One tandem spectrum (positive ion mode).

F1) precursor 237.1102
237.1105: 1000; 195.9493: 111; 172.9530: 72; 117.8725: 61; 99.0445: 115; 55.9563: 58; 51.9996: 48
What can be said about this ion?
Reads as inorganic or metal-containing ion. This scan alone may not settle the call. (p = 0.78). tR 593 s.

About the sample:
Sample origin: Akkermansia muciniphila
MS platform: Q Exactive
Study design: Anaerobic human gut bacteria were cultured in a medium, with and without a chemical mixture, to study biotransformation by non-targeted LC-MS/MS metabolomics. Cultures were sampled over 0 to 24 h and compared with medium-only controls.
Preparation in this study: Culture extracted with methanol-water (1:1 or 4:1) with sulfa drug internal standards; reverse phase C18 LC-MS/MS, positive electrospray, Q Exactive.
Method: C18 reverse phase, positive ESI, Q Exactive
Treatment: chemical mixture added
Extract: methanol-water 1:1
Time: 6 h
Strain: ATCC BAA-835
Project: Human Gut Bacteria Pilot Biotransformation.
